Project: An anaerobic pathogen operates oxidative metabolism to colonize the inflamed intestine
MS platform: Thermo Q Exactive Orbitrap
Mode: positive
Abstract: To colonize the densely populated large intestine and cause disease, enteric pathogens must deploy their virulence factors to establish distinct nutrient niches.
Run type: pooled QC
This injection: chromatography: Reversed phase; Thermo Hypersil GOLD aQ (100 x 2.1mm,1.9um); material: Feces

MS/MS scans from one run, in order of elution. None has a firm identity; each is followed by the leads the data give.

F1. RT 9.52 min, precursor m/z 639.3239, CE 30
<p m="331.0806" h="999"/>(C17H15O7+) <p m="263.1388" h="682"/>(C14H19N2O3+) <p m="86.0969" h="595"/>(C5H12N+) <p m="120.0806" h="549"/>(C8H10N+) <p m="236.1130" h="481"/>(C9H18NO6+) <p m="116.0708" h="414"/>(C5H10NO2+) <p m="70.0650" h="328"/>(C4H8N+) <p m="359.1836" h="326"/>(C19H25N3O4+•) <p m="218.1028" h="277"/>(C9H16NO5+) <p m="493.1334" h="274"/> <p m="136.0760" h="240"/>(C8H10NO+) <p m="377.1926" h="238"/>(C16H29N2O8+) <p m="84.0814" h="230"/>(C5H10N+) <p m="524.2600" h="226"/>(C25H38N3O9+) <p m="341.1719" h="217"/>(C16H25N2O6+) <p m="349.1960" h="190"/>(C27H25+) <p m="295.1661" h="188"/>(C15H23N2O4+) <p m="72.0808" h="172"/>(C4H10N+) <p m="129.1019" h="153"/>(C6H13N2O+) <p m="279.1348" h="148"/>(C14H19N2O4+) <p m="313.1763" h="146"/>(C15H25N2O5+) <p m="110.0716" h="144"/>(C5H8N3+) <p m="323.1607" h="127"/>(C16H23N2O5+) <p m="331.1861" h="124"/>(C15H27N2O6+) <p m="506.2486" h="124"/>(C25H36N3O8+) <p m="621.3110" h="122"/> <p m="200.0919" h="120"/>(C9H14NO4+) <p m="187.1445" h="109"/>(C9H19N2O2+) <p m="470.2209" h="107"/> <p m="159.0917" h="101"/>(C10H11N2+) <p m="74.0599" h="100"/>(C3H8NO+) <p m="251.1391" h="99"/>(C13H19N2O3+) <p m="265.1544" h="93"/>(C14H21N2O3+) <p m="235.1445" h="92"/>(C13H19N2O2+) <p m="269.1529" h="89"/>(C18H21O2+) <p m="426.2027" h="82"/>
Call: Ion C30H47N4O11+, likely [M+H]+ of C30H46N4O11; structure open. Likely class: Carboxylic acids and derivatives. A better scan would help confirm this. (p = 0.87).
Structure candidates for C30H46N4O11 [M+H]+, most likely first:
  CCC(C)C(NC(=O)C(NCC(=O)C(O)C(O)C(O)CO)C(C)O)C(=O)NC(Cc1ccccc1)C(=O)N1CCCC1C(=O)O (in silico), p=0.08
  CC(C)CC(NC(=O)C(NCC(=O)C(O)C(O)C(O)CO)C(C)O)C(=O)NC(Cc1ccccc1)C(=O)N1CCCC1C(=O)O (in silico), p=0.06
  none of these, p=0.86

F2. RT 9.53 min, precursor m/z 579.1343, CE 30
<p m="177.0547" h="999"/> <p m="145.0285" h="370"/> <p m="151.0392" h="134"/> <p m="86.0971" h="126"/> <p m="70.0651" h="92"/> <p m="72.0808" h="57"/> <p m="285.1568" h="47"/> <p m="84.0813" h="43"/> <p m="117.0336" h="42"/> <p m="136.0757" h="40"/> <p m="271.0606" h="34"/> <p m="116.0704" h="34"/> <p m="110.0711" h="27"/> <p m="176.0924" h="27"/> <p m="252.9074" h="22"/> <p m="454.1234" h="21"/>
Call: Fragments with one fitting formula: 72.0808 C4H10N+, 70.0651 C4H8N+. No formula scored well. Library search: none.

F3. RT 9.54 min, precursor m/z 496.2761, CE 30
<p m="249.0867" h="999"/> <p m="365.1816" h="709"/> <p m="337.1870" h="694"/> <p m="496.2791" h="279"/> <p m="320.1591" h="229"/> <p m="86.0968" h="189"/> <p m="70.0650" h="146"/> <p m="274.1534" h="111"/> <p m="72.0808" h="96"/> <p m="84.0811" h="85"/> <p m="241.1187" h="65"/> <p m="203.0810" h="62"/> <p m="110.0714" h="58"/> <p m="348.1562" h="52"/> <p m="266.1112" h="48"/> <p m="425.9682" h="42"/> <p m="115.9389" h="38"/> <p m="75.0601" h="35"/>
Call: Fragments with one fitting formula: 110.0714 C5H8N3+, 86.0968 C5H12N+, 84.0811 C5H10N+, 72.0808 C4H10N+, 70.0650 C4H8N+. Often a marker: 86.0968 (leucine or isoleucine immonium); isomers are possible. Ranked ion formulas (unconfirmed): C23H38N5O7+ 0.10. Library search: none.

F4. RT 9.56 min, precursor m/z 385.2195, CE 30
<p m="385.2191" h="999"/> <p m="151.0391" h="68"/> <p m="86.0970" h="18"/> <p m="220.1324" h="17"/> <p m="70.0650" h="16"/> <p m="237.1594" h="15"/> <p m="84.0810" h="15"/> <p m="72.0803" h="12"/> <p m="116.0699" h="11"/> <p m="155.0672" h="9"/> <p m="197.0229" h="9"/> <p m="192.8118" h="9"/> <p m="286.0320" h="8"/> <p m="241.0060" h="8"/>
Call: Fragments with one fitting formula: 86.0970 C5H12N+, 84.0810 C5H10N+, 72.0803 C4H10N+, 70.0650 C4H8N+. Often a marker: 86.0970 (leucine or isoleucine immonium), 84.0810 (lysine or pipecolate immonium), 70.0650 (proline immonium); isomers are possible. No formula scored well. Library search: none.

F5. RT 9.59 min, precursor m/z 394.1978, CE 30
<p m="201.1234" h="999"/>(C9H17N2O3+) <p m="86.0969" h="389"/>(C5H12N+) <p m="229.1185" h="346"/>(C10H17N2O4+) <p m="120.0809" h="211"/>(C8H10N+) <p m="166.0862" h="196"/>(C9H12NO2+) <p m="156.1029" h="65"/>(C8H14NO2+) <p m="72.0808" h="61"/>(C4H10N+) <p m="183.1136" h="60"/>(C9H15N2O2+) <p m="201.1022" h="51"/>(C12H13N2O+) <p m="141.1029" h="50"/>(C7H13N2O+) <p m="70.0652" h="49"/>(C4H8N+) <p m="184.0967" h="40"/>(C9H14NO3+) <p m="376.1817" h="28"/> <p m="267.9724" h="25"/> <p m="183.0107" h="24"/> <p m="73.0885" h="24"/> <p m="84.0452" h="22"/> <p m="105.8630" h="22"/> <p m="55.0547" h="21"/> <p m="84.0362" h="21"/>
Call: Tentatively Asp-Ile-Phe, CCC(C)C(NC(=O)C(N)CC(=O)O)C(=O)NC(Cc1ccccc1)C(=O)O or a related isomer (C19H27N3O6, [M+H]+). Likely class: Polypeptides. (p = 0.52).
Structure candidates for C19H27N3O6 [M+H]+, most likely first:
  Asp-Ile-Phe, CCC(C)C(NC(=O)C(N)CC(=O)O)C(=O)NC(Cc1ccccc1)C(=O)O, p=0.52
  Asp-Leu-Phe, CC(C)CC(NC(=O)C(N)CC(=O)O)C(=O)NC(Cc1ccccc1)C(=O)O, p=0.07
  none of these, p=0.41

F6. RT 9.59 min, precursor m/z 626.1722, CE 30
<p m="177.0547" h="999"/>(C10H9O3+) <p m="145.0285" h="243"/>(C9H5O2+) <p m="181.0495" h="76"/>(C9H9O4+) <p m="70.0652" h="71"/> <p m="86.0970" h="70"/> <p m="263.1390" h="43"/> <p m="136.0757" h="31"/> <p m="72.0807" h="26"/> <p m="84.0808" h="26"/> <p m="117.0333" h="24"/>
Call: Ion C27H32NO16+, likely [M+NH4]+ of C27H28O16; structure open. (p = 0.75)

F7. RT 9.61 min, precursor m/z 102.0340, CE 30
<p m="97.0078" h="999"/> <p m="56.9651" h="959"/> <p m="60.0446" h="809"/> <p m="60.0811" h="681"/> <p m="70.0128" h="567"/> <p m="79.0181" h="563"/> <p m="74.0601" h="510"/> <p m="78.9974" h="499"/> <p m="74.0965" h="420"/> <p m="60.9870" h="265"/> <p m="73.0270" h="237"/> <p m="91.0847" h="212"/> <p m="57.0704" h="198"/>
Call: No formula scored well. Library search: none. The spectrum may be mixed.

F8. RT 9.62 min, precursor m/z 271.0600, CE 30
<p m="271.0600" h="999"/>(C15H11O5+ precursor) <p m="124.0758" h="41"/> <p m="215.0705" h="29"/>(C13H11O3+ (C2O2 lost)) <p m="225.0547" h="28"/>(C14H9O3+ (CH2O2 lost)) <p m="148.0757" h="28"/> <p m="137.0234" h="25"/>(C7H5O3+) <p m="253.0495" h="20"/>(C15H9O4+ (H2O lost)) <p m="243.0656" h="11"/>(C14H11O4+ (CO lost)) <p m="197.0600" h="6"/>(C13H9O2+ (C2H2O3 lost))
Call: The ion is C15H11O5+. Possibly formed in the source. (p = 1.00)

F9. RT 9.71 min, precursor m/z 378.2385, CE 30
<p m="120.0809" h="999"/>(C8H10N+) <p m="219.1496" h="369"/>(C13H19N2O+) <p m="233.1650" h="358"/>(C14H21N2O+) <p m="72.0808" h="320"/>(C4H10N+) <p m="247.1441" h="318"/>(C14H19N2O2+) <p m="86.0969" h="309"/>(C5H12N+) <p m="261.1599" h="241"/>(C15H21N2O2+) <p m="279.1696" h="155"/>(C15H23N2O3+ (C5H9NO lost)) <p m="208.7696" h="80"/> <p m="70.0652" h="67"/>(C4H8N+) <p m="130.0653" h="53"/>(C9H8N+) <p m="378.2387" h="42"/>(C20H32N3O4+ precursor) <p m="343.0899" h="41"/> <p m="231.1700" h="40"/> <p m="67.0540" h="30"/> <p m="346.2604" h="27"/> <p m="174.2063" h="25"/> <p m="58.8941" h="24"/> <p m="84.0807" h="24"/> <p m="185.1598" h="22"/>
Call: Tentatively Ile-Val-Phe, CCC(C)C(N)C(=O)NC(C(=O)NC(Cc1ccccc1)C(=O)O)C(C)C or a related isomer (C20H31N3O4, [M+H]+). A better scan would help confirm this. (p = 0.52).
Structure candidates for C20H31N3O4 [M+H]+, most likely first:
  Ile-Val-Phe, CCC(C)C(N)C(=O)NC(C(=O)NC(Cc1ccccc1)C(=O)O)C(C)C, p=0.40
  Leu-Val-Phe, CC(C)CC(N)C(=O)NC(C(=O)NC(Cc1ccccc1)C(=O)O)C(C)C, p=0.04
  Val-Ile-Phe, CCC(C)C(NC(=O)C(N)C(C)C)C(=O)NC(Cc1ccccc1)C(=O)O, p=0.03
  none of these, p=0.53

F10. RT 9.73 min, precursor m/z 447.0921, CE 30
<p m="271.0602" h="999"/>(C15H11O5+) <p m="447.0929" h="78"/>(C21H19O11+ precursor) <p m="86.0968" h="40"/>
Call: Ion C21H19O11+, likely [M+H]+ of C21H18O11; structure open. (p = 0.86)

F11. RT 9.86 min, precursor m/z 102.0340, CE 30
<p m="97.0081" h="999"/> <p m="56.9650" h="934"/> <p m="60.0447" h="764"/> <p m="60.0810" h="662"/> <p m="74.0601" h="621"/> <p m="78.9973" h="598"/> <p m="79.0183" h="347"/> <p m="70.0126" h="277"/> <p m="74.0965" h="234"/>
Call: No formula scored well. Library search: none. The spectrum may be mixed.

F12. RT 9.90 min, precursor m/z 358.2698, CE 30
<p m="86.0969" h="999"/>(C5H12N+) <p m="199.1807" h="672"/>(C11H23N2O+) <p m="227.1758" h="470"/>(C12H23N2O2+) <p m="72.0808" h="61"/>(C4H10N+) <p m="245.1860" h="52"/>(C12H25N2O3+) <p m="132.1022" h="41"/>(C6H14NO2+) <p m="227.1523" h="36"/> <p m="116.0704" h="30"/> <p m="70.0651" h="30"/> <p m="75.0091" h="23"/> <p m="176.0406" h="22"/> <p m="126.0911" h="22"/> <p m="218.2475" h="21"/> <p m="129.1027" h="21"/>
Call: Ion C18H36N3O4+, likely [M+H]+ of C18H35N3O4; structure open. (p = 0.98).
Structure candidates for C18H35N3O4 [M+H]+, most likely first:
  Leu-leu-leu, CC(C)CC(N)C(=O)NC(CC(C)C)C(=O)NC(CC(C)C)C(=O)O, p=0.15
  Ile-Ile-Ile, CCC(C)C(N)C(=O)NC(C(=O)NC(C(=O)O)C(C)CC)C(C)CC, p=0.04
  none of these, p=0.81

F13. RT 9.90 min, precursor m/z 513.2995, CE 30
<p m="513.3000" h="999"/>(C26H45N2O6S+ precursor) <p m="370.2742" h="177"/>(C24H36NO2+) <p m="388.2840" h="91"/>(C24H38NO3+) <p m="495.2893" h="87"/>(C26H43N2O5S+ (H2O lost)) <p m="86.0967" h="51"/>(C5H12N+) <p m="72.0807" h="37"/>(C4H10N+) <p m="126.0221" h="37"/>(C2H8NO3S+) <p m="57.0308" h="30"/> <p m="129.1022" h="29"/>(C6H13N2O+) <p m="70.0651" h="28"/>(C4H8N+) <p m="120.0810" h="28"/>(C8H10N+) <p m="246.0918" h="28"/>(C17H12NO+) <p m="104.0529" h="25"/>(C4H10NS+) <p m="352.2640" h="24"/>(C24H34NO+) <p m="335.2375" h="18"/> <p m="208.0636" h="17"/>(C7H14NO4S+) <p m="372.1267" h="17"/> <p m="56.0497" h="17"/>(C3H6N+) <p m="84.0811" h="15"/>(C5H10N+) <p m="175.1122" h="13"/>(C12H15O+) <p m="161.1334" h="10"/>(C12H17+) <p m="468.2523" h="10"/> <p m="197.1332" h="10"/>(C15H17+) <p m="177.1288" h="10"/> <p m="201.1236" h="9"/>(C9H17N2O3+) <p m="317.2260" h="9"/> <p m="215.1439" h="9"/>(C15H19O+) <p m="247.0962" h="9"/> <p m="376.0551" h="9"/> <p m="251.1798" h="8"/> <p m="128.0564" h="8"/>
Call: Ion C26H45N2O6S+, likely [M+H]+ of C26H44N2O6S; structure open. A better scan would help confirm this. (p = 0.74)

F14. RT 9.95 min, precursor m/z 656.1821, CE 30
<p m="207.0653" h="999"/>(C11H11O4+) <p m="175.0392" h="355"/>(C10H7O3+) <p m="147.0444" h="98"/>(C9H7O2+) <p m="119.0492" h="81"/>(C8H7O+) <p m="86.0969" h="71"/> <p m="70.0651" h="70"/> <p m="181.0494" h="49"/>(C9H9O4+) <p m="72.0808" h="40"/> <p m="84.0809" h="29"/> <p m="136.0757" h="23"/> <p m="129.1018" h="22"/> <p m="120.0802" h="21"/>
Call: Ion C28H34NO17+, likely [M+NH4]+ of C28H30O17; structure open. Likely class: Organooxygen compounds. (p = 0.75)

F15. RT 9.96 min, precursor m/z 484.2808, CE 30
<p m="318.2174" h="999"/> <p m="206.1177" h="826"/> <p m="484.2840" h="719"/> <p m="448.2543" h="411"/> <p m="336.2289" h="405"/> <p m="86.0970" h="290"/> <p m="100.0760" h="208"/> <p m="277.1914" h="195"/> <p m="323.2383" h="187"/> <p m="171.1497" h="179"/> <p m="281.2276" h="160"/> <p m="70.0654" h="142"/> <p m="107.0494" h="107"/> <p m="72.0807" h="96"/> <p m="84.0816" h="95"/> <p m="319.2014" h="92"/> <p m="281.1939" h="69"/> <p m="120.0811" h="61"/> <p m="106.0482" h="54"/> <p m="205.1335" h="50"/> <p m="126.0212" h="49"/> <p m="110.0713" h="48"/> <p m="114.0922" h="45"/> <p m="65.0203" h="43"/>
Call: Fragments with one fitting formula: 171.1497 C9H19N2O+, 120.0811 C8H10N+, 107.0494 C7H7O+, 100.0760 C5H10NO+, 86.0970 C5H12N+, 72.0807 C4H10N+, 70.0654 C4H8N+. Often a marker: 86.0970 (leucine or isoleucine immonium); isomers are possible. No formula scored well. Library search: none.

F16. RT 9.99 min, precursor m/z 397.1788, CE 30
<p m="234.1490" h="999"/>(C14H20NO2+) <p m="236.0377" h="228"/>(C11H10NO3S+) <p m="192.1386" h="74"/>(C12H18NO+) <p m="216.1386" h="71"/>(C14H18NO+) <p m="70.0651" h="61"/>(C4H8N+) <p m="176.1073" h="58"/>(C11H14NO+) <p m="208.9885" h="45"/> <p m="209.0119" h="37"/> <p m="235.1474" h="32"/> <p m="86.0967" h="31"/> <p m="148.0752" h="28"/> <p m="72.0807" h="24"/> <p m="190.0314" h="23"/> <p m="84.0811" h="22"/> <p m="266.9122" h="22"/>
Call: Ion formula probably C19H29N2O5S+. Likely class: Carboxylic acids and derivatives. (p = 0.81)
